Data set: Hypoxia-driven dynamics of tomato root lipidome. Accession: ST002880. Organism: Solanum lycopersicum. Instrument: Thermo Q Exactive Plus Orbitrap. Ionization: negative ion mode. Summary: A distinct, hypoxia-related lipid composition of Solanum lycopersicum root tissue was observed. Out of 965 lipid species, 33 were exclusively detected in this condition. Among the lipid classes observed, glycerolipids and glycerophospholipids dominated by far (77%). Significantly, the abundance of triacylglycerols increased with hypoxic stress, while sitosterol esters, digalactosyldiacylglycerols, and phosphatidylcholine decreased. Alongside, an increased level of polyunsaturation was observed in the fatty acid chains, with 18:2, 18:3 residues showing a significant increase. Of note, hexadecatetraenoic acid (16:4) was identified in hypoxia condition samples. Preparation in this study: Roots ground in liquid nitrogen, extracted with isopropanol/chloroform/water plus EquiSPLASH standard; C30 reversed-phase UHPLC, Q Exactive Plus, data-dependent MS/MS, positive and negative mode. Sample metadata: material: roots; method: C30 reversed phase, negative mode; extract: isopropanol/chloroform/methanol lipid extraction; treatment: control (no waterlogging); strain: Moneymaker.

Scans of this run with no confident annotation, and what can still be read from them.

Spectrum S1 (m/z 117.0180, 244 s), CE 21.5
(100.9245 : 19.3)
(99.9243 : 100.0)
Likely inorganic or metal-containing ion. This scan alone may not settle the call. Confidence 0.78. The spectrum may be mixed.

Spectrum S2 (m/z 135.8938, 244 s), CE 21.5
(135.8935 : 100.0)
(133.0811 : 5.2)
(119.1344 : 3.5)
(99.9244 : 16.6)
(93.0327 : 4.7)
Likely inorganic or metal-containing ion. This scan alone may not settle the call. Confidence 0.78.

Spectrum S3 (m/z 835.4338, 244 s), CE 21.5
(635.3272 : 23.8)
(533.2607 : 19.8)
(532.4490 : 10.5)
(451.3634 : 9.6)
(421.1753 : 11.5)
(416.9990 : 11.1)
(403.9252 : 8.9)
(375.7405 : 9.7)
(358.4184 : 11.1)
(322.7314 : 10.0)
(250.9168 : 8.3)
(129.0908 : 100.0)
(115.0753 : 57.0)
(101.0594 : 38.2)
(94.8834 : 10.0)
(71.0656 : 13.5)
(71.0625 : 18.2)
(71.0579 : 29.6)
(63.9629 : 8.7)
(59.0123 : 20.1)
Best ion formula, uncertain: C40H67O18-.

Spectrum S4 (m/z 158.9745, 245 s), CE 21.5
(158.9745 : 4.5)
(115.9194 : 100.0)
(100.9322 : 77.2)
Likely inorganic or metal-containing ion. Confidence 0.80.

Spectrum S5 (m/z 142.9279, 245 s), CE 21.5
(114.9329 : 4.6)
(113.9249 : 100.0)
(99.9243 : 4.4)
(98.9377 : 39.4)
Likely inorganic or metal-containing ion. Confidence 0.80.

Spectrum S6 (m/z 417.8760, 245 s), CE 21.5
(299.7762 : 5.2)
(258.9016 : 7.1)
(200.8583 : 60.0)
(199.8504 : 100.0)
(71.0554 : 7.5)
Likely inorganic or metal-containing ion. Confidence 0.80.

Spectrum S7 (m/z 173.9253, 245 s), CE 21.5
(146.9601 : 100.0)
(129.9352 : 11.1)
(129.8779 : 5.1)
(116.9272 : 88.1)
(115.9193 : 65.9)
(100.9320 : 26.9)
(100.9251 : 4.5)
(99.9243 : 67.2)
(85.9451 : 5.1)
Likely inorganic or metal-containing ion. Confidence 0.80.

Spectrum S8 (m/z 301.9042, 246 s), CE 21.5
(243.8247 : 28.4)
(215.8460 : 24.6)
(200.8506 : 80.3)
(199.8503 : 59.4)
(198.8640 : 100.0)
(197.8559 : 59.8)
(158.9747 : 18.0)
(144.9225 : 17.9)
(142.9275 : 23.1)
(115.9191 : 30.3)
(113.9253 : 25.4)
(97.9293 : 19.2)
Likely inorganic or metal-containing ion. Confidence 0.80.

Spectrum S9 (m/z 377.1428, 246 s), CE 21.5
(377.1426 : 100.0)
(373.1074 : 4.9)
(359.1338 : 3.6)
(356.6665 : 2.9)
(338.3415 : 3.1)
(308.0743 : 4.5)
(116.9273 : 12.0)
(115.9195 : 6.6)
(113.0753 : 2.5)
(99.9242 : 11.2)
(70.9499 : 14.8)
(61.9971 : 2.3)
Probably not a sample metabolite as such: iron adduct ion, FeC16H32NO3Cl-. Confidence 0.59.

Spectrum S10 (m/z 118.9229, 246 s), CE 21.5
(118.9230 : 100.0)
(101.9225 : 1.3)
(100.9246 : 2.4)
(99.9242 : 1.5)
Likely inorganic or metal-containing ion. Confidence 0.80.

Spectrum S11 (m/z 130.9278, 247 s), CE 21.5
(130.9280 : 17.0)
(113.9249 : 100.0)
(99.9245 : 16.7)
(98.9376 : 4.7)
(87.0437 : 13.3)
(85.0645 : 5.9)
Likely inorganic or metal-containing ion. Confidence 0.80.

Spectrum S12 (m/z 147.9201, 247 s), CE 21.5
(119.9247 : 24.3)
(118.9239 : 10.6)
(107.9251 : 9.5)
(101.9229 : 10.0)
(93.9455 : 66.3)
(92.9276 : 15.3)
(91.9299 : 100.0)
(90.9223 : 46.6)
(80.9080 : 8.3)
Likely inorganic or metal-containing ion. Confidence 0.80.

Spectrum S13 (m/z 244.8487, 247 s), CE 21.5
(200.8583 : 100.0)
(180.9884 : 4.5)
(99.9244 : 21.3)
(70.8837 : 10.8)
Likely inorganic or metal-containing ion. This scan alone may not settle the call. Confidence 0.78.

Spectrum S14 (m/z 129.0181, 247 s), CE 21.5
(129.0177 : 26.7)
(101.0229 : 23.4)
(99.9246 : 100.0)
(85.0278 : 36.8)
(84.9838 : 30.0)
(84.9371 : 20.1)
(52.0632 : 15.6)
Likely inorganic or metal-containing ion. Confidence 0.80. The spectrum may be mixed.

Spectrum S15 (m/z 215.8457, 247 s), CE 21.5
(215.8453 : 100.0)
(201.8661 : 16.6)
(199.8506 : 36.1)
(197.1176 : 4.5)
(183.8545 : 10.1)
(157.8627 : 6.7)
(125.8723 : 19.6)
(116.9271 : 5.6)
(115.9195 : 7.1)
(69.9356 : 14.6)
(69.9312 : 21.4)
Likely inorganic or metal-containing ion. Confidence 0.80.

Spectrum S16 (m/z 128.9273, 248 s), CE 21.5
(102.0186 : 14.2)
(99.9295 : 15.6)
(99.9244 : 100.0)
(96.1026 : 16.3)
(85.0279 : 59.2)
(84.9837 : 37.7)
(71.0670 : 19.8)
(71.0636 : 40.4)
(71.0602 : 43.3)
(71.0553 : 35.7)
Likely inorganic or metal-containing ion. This scan alone may not settle the call. Confidence 0.78. The spectrum may be mixed.

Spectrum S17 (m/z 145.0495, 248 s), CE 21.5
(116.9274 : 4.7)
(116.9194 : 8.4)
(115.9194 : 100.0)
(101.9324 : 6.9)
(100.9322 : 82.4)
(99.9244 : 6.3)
Likely inorganic or metal-containing ion. Confidence 0.80. The spectrum may be mixed.

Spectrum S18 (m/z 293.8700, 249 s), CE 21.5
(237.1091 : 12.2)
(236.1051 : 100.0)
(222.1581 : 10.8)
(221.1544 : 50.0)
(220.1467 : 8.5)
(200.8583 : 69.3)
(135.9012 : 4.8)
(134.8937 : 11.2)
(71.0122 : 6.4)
Likely inorganic or metal-containing ion. Confidence 0.80. The spectrum may be mixed.

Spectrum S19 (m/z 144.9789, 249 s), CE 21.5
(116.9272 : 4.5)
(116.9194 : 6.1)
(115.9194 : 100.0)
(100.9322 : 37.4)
Likely inorganic or metal-containing ion. Confidence 0.80. The spectrum may be mixed.
